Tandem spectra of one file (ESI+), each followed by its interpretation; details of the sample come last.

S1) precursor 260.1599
86.0965	100	C5H12N+
195.1132	64	C10H15N2O2+ (CH7NO2 lost)
243.1161	54
84.0808	27	C5H10N+
129.1024	15	C6H13N2O+
72.0810	15	C4H10N+
84.0445	13	C4H6NO+
157.1335	13	C8H17N2O+
147.0765	12	C5H11N2O3+
148.0606	12	C5H10NO4+
130.0501	10	C5H8NO3+
139.0868	10	C7H11N2O+
185.1287	9	C9H17N2O2+ (C2H5NO2 lost)
196.1167	8
143.1181	7	C7H15N2O+
244.1196	7
177.1024	7	C10H13N2O+ (CH9NO3 lost)
167.1179	6	C9H15N2O+ (C2H7NO3 lost)
Annotation: Ion C11H22N3O4+, likely [M+H]+ of C11H21N3O4; structure open. Confidence 0.80. It comes off at 0.4 min.
Candidates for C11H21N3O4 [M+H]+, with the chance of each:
leucyl-glutamine, CC(C)CC(N)C(=O)NC(CCC(N)=O)C(=O)O, p=0.21
Leucyl-Gamma-glutamate, CC(C)CC(N)C(=O)NC(=O)CCC(N)C(=O)O, p=0.03
other, p=0.76

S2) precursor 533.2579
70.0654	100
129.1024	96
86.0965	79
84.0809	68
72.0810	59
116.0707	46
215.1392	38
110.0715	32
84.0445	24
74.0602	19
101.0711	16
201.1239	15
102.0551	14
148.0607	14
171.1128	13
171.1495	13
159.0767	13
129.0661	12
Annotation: Fragments with one fitting formula: 171.1495 C9H19N2O+, 159.0767 C6H11N2O3+, 129.1024 C6H13N2O+, 129.0661 C5H9N2O2+, 116.0707 C5H10NO2+, 102.0551 C4H8NO2+, 101.0711 C4H9N2O+, 86.0965 C5H12N+, 84.0809 C5H10N+, 84.0445 C4H6NO+, 74.0602 C3H8NO+, 72.0810 C4H10N+, 70.0654 C4H8N+. Commonly read as 86.0965 (leucine or isoleucine immonium), 84.0809 (lysine or pipecolate immonium), 84.0445 (glutamate or glutamine fragment), though other structures fit. Formula: undetermined. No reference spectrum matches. It comes off at 0.4 min.

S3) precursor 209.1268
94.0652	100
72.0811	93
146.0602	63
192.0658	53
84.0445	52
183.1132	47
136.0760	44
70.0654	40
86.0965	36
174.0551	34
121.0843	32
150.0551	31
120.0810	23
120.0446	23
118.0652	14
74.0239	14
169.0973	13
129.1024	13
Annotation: Fragments with one fitting formula: 129.1024 C6H13N2O+, 120.0810 C8H10N+, 118.0652 C8H8N+, 94.0652 C6H8N+, 86.0965 C5H12N+, 84.0445 C4H6NO+, 74.0239 C2H4NO2+, 72.0811 C4H10N+, 70.0654 C4H8N+. Commonly read as 120.0810 (phenylalanine immonium), 86.0965 (leucine or isoleucine immonium), 84.0445 (glutamate or glutamine fragment), though other structures fit. Formula: undetermined. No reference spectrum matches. It comes off at 0.5 min.

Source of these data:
Source: Bifidobacterium adolescentis
Mass spectrometer: Q Exactive
Preparation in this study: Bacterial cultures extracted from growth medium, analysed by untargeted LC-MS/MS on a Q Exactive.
Sample: strain: G000010425 | Bifidobacterium adolescentis L2-32; treatment: bile acids added; time: 72 h; material: bacterial culture
Project: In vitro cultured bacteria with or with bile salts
